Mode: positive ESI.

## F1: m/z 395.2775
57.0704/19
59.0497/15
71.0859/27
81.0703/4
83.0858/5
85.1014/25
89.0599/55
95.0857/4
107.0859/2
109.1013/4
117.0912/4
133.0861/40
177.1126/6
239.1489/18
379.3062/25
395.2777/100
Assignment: By mass alone: 109.1013 C8H13+, 95.0857 C7H11+, 89.0599 C4H9O2+, 85.1014 C6H13+, 83.0858 C6H11+, 81.0703 C6H9+, 71.0859 C5H11+, 59.0497 C3H7O+, 57.0704 C4H9+. Possible markers: 89.0599 (polyethylene glycol unit). Tentative formulas, best first: C23H39O5+, score 0.18. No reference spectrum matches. It comes off at 5.1 min.

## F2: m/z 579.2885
59.0497/5 = C3H7O+
67.0546/17 = C5H7+
69.0703/5 = C5H9+
81.0701/33 = C6H9+
83.0857/14 = C6H11+
93.0702/9 = C7H9+
95.0856/34 = C7H11+
98.9843/36 = H4O4P+
104.1072/19
107.0854/6 = C8H11+
109.1014/21 = C8H13+
119.0857/5 = C9H11+
121.1013/15 = C9H13+
123.1169/14 = C9H15+
137.1329/5 = C10H17+
147.1167/6 = C11H15+
155.0105/100 = C3H8O5P+
184.0728/23 = C9H12O4+•
245.2265/14 = C18H29+
263.2368/13 = C18H31O+
337.2735/53 = C21H37O3+
338.2771/14
Assignment: Best ion formula, uncertain: C27H48O11P+. Likely class: Glycerophospholipids. It comes off at 5.1 min.

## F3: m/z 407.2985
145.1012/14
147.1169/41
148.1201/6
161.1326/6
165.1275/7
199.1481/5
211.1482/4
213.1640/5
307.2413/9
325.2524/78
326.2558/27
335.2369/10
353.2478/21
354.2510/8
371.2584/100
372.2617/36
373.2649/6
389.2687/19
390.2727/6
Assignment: By mass alone: 161.1326 C12H17+, 147.1169 C11H15+, 145.1012 C11H13+. Formula: undetermined. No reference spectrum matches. It comes off at 4.8 min.

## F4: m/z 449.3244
67.0544/10 = C5H7+
81.0703/17 = C6H9+
85.0653/10 = C5H9O+
95.0858/16 = C7H11+
107.0861/13 = C8H11+
109.1014/17 = C8H13+
140.0697/15
145.1017/13 = C11H13+
147.1171/11 = C11H15+
159.1174/12 = C12H15+
253.1948/16
271.2053/100 = C19H27O+
272.2100/11
279.2319/10 = C18H31O2+
285.8130/9
289.2161/43 = C19H29O2+
321.3475/9
353.1995/9
395.2953/10 = C27H39O2+ loss of 3 H2O
414.3106/10
431.3134/9 = C27H43O4+ loss of H2O
449.3270/13 = C27H45O5+ (precursor)
Assignment: Best ion formula, uncertain: C27H45O5+. It comes off at 4.6 min.
Possible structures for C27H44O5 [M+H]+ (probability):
  CC1C2C(CC3C4CCC5CC(O)CC(O)C5(C)C4CCC32C)OC12CCC(C)(O)CO2 0.14
  Paniculogenin, CC1COC2(OC3CC4C5CC(O)C6CC(O)CCC6(C)C5CCC4(C)C3C2C)C(O)C1 0.05
  CC1COC2(OC3CC4C5CCC6CC(O)C(O)CC6(C)C5CCC4(C)C3C2C)C(O)C1 0.05
  Asperagenin, CC1C2C(CC3C4CC(O)C5CC(O)CCC5(C)C4CCC32C)OC12CCC(C)(O)CO2 0.04
  CC1COC(C2(O)OC3CC4C5CCC6CC(O)CCC6(C)C5CC(O)C4(C)C3C2C)C1 0.04
  none of these 0.68

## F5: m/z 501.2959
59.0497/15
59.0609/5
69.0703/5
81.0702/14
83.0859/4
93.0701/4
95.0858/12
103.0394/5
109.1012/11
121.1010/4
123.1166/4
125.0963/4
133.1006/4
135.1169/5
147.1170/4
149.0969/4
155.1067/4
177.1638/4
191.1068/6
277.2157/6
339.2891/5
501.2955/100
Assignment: By mass alone: 149.0969 C10H13O+, 147.1170 C11H15+, 135.1169 C10H15+, 133.1006 C10H13+, 123.1166 C9H15+, 121.1010 C9H13+, 109.1012 C8H13+, 103.0394 C4H7O3+, 95.0858 C7H11+, 93.0701 C7H9+, 83.0859 C6H11+, 81.0702 C6H9+, 69.0703 C5H9+, 59.0609 C2H7N2+, 59.0497 C3H7O+. Tentative formulas, best first: C28H41N2O6+, score 0.20. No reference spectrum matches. It comes off at 5.1 min.

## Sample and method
Organism: Mus musculus
Acquired on: QExactive
This injection: time: 1 week; strain: DBA/2J; material: feces
Title: Mouse Paroxetine administration
Accession: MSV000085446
